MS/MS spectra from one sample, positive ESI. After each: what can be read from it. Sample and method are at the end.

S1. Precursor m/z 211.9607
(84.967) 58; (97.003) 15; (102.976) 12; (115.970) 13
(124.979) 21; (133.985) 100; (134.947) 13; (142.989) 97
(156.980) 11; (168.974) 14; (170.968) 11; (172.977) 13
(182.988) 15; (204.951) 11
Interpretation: Likely inorganic or metal-containing ion. Retention time: 2.0 min.

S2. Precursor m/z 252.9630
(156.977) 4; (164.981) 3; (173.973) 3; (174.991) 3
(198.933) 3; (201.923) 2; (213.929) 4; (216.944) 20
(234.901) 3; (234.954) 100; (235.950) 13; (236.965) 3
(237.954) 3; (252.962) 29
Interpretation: Likely inorganic or metal-containing ion. Retention time: 2.0 min.

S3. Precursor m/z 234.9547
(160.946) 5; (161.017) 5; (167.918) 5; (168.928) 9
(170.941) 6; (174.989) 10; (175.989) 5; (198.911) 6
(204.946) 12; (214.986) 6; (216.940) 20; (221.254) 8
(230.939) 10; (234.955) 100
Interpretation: Precursor loses CH2O to 204.946, CH2O2 + H2O to 170.941. Retention time: 2.0 min.

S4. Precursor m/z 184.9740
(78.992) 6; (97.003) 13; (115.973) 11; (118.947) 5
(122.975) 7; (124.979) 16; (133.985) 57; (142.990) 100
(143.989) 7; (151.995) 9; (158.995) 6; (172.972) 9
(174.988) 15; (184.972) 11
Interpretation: Likely inorganic or metal-containing ion. Retention time: 2.0 min.

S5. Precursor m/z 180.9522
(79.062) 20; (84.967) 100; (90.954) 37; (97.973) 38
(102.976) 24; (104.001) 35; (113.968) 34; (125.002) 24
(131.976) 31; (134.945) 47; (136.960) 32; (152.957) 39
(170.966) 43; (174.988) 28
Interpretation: Precursor loses CO to 152.957. Retention time: 2.0 min.

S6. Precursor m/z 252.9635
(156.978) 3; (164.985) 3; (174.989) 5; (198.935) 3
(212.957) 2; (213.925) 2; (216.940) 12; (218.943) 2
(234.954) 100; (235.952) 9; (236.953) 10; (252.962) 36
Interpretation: Likely inorganic or metal-containing ion. Retention time: 2.0 min.

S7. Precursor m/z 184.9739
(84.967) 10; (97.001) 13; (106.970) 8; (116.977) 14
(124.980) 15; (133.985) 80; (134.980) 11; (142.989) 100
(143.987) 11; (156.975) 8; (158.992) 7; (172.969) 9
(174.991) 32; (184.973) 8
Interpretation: Likely inorganic or metal-containing ion. Retention time: 2.0 min.

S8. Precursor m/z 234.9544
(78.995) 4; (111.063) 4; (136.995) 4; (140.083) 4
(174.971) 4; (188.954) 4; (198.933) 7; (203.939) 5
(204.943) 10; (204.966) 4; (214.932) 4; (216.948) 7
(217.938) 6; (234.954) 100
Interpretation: Precursor loses CH2O to 204.943, 2 H2O to 198.933. Retention time: 2.0 min.

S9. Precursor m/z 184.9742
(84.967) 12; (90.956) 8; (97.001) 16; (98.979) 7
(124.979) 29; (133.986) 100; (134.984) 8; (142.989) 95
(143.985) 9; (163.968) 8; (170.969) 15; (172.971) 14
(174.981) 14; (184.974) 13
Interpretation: Likely inorganic or metal-containing ion. Retention time: 2.0 min.

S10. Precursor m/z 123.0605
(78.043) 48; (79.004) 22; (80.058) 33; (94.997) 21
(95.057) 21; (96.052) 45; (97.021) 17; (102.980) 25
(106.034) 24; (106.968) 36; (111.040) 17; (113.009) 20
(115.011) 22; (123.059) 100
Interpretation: Precursor loses NH3 to 106.034. Retention time: 2.0 min.

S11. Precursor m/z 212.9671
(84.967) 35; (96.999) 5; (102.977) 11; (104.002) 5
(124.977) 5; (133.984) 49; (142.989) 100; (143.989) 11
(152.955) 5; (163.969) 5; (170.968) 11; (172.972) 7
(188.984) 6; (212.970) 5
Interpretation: Likely inorganic or metal-containing ion. Retention time: 2.0 min.

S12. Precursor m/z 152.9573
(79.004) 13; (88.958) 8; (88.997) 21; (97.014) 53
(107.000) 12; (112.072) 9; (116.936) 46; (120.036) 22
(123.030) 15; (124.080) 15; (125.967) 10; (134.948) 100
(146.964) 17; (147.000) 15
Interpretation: Precursor loses H2O to 134.948, 2 H2O to 116.936. Retention time: 2.0 min.

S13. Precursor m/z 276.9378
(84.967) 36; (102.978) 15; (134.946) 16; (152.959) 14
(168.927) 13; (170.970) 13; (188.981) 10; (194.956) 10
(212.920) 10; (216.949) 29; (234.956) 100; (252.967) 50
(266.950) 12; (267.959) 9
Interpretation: Likely inorganic or metal-containing ion. This scan alone may not settle the call. Retention time: 2.0 min.

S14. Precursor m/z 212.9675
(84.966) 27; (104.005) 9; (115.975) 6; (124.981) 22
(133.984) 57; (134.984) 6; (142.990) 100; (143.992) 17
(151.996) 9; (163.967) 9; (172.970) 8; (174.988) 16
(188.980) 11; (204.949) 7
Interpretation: Likely inorganic or metal-containing ion. Retention time: 2.0 min.

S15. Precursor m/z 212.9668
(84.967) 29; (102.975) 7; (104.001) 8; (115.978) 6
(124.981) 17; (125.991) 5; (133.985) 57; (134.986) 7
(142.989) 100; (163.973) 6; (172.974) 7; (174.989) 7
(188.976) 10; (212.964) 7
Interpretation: Likely inorganic or metal-containing ion. Retention time: 2.1 min.

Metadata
Species: Mus musculus
Mass spectrometer: impact
Study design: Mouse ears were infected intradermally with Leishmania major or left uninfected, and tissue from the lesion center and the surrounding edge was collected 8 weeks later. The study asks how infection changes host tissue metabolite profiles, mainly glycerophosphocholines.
Sample metadata: time: 8 weeks post-infection; extract: organic (dichloromethane:methanol 3:1); treatment: Leishmania major infection; material: ear tissue, lesion-adjacent edge or matched edge
Title: Leishmania major ear infection Apr 2017
Tags: cutaneous leishmaniasis, ear
MassIVE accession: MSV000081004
